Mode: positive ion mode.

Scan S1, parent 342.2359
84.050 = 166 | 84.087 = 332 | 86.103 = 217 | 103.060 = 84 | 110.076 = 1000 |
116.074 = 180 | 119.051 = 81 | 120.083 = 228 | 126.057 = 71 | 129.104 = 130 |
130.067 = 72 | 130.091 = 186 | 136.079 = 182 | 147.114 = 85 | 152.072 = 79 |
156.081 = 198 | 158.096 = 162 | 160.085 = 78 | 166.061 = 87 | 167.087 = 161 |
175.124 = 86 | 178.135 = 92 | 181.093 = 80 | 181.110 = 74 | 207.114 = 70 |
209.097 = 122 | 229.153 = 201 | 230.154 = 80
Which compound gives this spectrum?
The ion is C17H32N3O4+. A better scan would help confirm this. Much of the strong signal is not assigned to this ion. It comes off at 198 s.

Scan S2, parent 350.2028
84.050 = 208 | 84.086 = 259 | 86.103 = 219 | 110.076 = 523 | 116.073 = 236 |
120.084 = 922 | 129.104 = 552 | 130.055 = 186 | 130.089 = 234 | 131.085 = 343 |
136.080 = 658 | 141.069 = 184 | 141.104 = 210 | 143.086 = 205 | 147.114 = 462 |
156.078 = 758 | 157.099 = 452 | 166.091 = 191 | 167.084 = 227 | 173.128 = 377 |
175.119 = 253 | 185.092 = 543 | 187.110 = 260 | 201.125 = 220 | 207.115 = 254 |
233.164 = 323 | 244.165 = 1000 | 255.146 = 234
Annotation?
Fragments with one fitting formula: 143.086 C11H11+. Formula: undetermined. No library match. It comes off at 195 s.

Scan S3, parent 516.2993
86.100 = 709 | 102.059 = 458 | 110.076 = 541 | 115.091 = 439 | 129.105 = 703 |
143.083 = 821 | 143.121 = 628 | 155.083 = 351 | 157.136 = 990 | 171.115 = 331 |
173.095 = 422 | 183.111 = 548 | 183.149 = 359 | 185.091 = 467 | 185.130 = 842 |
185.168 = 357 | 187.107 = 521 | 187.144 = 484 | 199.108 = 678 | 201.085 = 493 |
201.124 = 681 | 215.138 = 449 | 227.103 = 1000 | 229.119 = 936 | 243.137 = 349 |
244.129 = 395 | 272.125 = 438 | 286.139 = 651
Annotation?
Best ion formula, uncertain: C23H42N5O8+. This spectrum alone may not be enough to confirm it. Confidence 0.59. It comes off at 215 s.

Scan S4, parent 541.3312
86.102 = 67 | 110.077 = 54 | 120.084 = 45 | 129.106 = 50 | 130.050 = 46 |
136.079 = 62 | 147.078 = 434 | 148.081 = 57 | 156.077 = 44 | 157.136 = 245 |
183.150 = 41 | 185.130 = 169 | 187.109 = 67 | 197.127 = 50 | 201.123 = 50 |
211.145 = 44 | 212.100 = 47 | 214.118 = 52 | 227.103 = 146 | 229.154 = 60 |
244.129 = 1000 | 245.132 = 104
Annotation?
Fragment formulas: 244.129 C10H18N3O4+, 227.103 C10H15N2O4+. Ion C25H45N6O7+, likely [M+H]+ of C25H44N6O7; structure open. Confidence 0.71. It comes off at 196 s.

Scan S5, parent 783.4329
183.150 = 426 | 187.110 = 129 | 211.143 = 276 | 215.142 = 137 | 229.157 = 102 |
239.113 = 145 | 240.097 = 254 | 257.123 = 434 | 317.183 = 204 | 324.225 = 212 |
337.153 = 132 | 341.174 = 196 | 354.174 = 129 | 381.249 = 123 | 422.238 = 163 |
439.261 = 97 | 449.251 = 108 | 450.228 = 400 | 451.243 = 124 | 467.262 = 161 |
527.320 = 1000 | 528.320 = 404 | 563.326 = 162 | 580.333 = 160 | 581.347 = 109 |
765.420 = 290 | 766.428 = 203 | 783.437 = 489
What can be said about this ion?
Formula: undetermined. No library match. It comes off at 192 s.

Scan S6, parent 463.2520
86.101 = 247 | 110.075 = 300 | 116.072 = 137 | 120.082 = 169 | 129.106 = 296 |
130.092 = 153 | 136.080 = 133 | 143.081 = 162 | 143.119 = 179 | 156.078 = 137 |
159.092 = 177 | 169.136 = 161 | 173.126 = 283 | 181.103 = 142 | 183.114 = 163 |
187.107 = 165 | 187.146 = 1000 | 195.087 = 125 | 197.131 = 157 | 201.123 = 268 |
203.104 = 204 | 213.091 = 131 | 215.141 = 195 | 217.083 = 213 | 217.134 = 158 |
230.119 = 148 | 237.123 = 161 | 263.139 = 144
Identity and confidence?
The ion is C23H35N4O6+. A better scan would help confirm this. It comes off at 202 s.

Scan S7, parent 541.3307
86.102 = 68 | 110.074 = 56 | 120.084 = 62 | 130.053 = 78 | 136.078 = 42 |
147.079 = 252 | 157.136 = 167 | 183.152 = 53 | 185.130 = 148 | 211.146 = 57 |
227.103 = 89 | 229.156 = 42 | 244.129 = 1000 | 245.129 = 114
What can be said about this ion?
Assigned ions: 245.129 C14H17N2O2+, 244.129 C10H18N3O4+. Ion C25H45N6O7+, likely [M+H]+ of C25H44N6O7; structure open. Confidence 0.71. It comes off at 197 s.

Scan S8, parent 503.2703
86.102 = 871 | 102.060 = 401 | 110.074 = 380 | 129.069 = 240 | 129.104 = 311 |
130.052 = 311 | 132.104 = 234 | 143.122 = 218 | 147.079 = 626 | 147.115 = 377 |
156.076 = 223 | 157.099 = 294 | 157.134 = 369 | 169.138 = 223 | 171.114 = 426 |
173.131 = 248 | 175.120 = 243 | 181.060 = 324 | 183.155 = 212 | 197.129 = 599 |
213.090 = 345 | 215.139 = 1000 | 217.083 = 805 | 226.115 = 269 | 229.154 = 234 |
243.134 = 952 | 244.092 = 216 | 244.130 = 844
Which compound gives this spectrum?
Fragments with one fitting formula: 157.134 C8H17N2O+, 156.076 C6H10N3O2+, 129.069 C10H9+. Formula: undetermined. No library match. It comes off at 198 s.

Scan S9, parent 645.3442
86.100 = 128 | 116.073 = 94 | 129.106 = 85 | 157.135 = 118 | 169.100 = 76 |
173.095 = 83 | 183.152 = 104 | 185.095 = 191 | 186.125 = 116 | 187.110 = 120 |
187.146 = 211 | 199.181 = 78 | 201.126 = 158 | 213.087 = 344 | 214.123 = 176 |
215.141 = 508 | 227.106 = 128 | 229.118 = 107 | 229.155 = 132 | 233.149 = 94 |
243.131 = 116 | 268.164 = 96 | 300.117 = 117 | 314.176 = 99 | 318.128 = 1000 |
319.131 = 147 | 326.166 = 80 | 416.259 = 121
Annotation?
Formula: undetermined. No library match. It comes off at 206 s.

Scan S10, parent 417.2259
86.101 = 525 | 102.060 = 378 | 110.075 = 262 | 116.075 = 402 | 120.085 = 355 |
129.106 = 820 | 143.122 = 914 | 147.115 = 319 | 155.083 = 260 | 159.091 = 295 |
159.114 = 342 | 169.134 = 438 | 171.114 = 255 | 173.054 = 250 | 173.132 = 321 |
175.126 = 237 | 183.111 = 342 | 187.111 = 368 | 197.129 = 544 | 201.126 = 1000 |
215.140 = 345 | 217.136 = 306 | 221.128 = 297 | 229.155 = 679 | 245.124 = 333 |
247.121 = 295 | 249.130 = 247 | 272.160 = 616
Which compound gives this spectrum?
Fragments with one fitting formula: 173.132 C13H17+, 169.134 C9H17N2O+, 159.091 C10H11N2+. Formula: undetermined. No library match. It comes off at 209 s.

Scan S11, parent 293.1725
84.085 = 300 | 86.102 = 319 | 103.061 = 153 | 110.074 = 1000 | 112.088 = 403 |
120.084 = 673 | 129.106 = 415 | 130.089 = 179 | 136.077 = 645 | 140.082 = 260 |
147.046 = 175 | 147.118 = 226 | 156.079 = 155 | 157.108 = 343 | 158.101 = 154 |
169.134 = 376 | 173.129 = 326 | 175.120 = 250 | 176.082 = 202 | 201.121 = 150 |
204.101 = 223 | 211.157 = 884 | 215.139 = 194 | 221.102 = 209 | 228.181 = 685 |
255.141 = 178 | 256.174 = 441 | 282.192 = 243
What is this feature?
Fragments with one fitting formula: 173.129 C8H17N2O2+, 169.134 C9H17N2O+, 157.108 C6H13N4O+. Formula: undetermined. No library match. It comes off at 200 s.

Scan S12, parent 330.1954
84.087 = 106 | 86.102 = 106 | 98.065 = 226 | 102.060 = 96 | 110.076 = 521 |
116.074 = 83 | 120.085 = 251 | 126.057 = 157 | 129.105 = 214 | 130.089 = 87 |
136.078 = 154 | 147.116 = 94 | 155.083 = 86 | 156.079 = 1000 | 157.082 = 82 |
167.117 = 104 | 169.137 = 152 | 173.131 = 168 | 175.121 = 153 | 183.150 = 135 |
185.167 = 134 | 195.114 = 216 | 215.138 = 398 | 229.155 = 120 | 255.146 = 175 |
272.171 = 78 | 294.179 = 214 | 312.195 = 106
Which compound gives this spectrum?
Formula: undetermined. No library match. It comes off at 194 s.

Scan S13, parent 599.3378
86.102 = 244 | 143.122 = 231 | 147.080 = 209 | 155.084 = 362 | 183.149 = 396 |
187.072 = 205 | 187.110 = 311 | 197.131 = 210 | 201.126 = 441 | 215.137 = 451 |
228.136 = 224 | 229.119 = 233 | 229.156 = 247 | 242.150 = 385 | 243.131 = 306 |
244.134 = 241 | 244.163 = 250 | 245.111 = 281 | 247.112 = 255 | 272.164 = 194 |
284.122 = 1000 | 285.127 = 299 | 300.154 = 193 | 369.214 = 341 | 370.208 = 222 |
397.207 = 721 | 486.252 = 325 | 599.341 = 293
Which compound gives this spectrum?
Best ion formula, uncertain: C27H47N6O9+. A better scan would help confirm this. Confidence 0.70. It comes off at 207 s.

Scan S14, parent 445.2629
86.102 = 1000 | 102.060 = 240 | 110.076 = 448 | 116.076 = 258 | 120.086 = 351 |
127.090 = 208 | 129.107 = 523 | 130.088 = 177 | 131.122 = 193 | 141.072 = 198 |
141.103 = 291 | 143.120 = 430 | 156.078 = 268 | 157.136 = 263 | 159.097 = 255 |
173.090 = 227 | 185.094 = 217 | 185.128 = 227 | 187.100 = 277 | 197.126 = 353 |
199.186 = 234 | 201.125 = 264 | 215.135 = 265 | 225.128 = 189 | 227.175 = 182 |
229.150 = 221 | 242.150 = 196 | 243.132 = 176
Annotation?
Best ion formula, uncertain: C20H37N4O7+. A better scan would help confirm this. Much of the strong signal is not assigned to this ion. It comes off at 199 s.

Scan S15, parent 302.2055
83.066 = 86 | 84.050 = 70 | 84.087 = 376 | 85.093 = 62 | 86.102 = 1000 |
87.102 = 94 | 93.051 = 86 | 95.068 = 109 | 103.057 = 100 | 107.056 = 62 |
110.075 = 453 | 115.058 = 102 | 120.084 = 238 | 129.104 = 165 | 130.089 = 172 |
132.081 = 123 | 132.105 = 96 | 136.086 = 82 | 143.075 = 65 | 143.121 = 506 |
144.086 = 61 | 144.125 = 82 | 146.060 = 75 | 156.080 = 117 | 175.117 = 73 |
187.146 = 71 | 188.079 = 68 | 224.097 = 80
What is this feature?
Best ion formula, uncertain: C14H28N3O4+. This spectrum alone may not be enough to confirm it. Much of the strong signal is not assigned to this ion. It comes off at 212 s.

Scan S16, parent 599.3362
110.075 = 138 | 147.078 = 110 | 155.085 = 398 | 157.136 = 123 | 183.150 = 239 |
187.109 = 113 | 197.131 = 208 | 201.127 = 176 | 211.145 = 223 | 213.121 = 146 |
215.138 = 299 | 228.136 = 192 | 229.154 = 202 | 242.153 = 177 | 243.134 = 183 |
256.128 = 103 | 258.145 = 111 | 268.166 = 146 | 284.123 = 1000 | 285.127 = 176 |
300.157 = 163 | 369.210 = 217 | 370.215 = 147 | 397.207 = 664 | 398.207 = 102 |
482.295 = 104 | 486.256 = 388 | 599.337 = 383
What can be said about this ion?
Fragment formulas: 486.256 C21H36N5O8+, 397.207 C18H29N4O6+, 369.210 C12H29N6O7+, 229.154 C11H21N2O3+, 201.127 C14H17O+, 155.085 C12H11+. Ion C27H47N6O9+, likely [M+H]+ of C27H46N6O9; structure open. Confidence 0.77. It comes off at 206 s.

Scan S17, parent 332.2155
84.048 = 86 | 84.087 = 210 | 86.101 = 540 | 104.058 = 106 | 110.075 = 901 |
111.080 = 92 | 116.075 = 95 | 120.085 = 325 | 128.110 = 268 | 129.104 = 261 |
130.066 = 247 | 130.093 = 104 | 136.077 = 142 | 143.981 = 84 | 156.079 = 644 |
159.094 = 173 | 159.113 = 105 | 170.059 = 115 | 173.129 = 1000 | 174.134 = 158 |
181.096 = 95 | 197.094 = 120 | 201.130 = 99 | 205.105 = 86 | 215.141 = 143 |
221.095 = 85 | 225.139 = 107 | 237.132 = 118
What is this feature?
Best ion formula, uncertain: C15H30N3O5+. This spectrum alone may not be enough to confirm it. Much of the strong signal is not assigned to this ion. It comes off at 208 s.

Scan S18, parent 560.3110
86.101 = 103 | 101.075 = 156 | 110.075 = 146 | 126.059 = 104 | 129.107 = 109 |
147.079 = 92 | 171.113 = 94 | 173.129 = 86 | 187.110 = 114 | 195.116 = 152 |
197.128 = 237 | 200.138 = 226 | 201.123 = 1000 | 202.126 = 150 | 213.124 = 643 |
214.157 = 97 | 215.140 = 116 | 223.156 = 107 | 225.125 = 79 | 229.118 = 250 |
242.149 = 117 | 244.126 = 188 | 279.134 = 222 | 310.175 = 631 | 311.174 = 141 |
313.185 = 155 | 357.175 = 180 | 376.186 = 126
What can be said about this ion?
Fragments with one fitting formula: 171.113 C8H15N2O2+. Formula: undetermined. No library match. It comes off at 202 s.

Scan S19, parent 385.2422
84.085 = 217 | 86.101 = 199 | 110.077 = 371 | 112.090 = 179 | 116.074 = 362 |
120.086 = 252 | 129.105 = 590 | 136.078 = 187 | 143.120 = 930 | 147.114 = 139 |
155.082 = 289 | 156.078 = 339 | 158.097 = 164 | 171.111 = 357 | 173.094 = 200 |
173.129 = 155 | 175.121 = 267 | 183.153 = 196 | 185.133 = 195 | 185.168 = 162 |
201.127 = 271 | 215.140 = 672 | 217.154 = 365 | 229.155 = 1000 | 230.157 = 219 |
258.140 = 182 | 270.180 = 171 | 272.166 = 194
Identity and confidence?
Assigned ions: 229.155 C11H21N2O3+, 217.154 C10H21N2O3+, 215.140 C10H19N2O3+. Best ion formula, uncertain: C18H33N4O5+. It comes off at 199 s.

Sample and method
Organism or sample type: Mus musculus
Instrument: maXis 4G
Treatment: taurocholic acid gavage
Material: jejunum
Extract: methanol-water (7:3)
Title: Bile acids gavage experiment
Keywords: bile acids, mice
Repository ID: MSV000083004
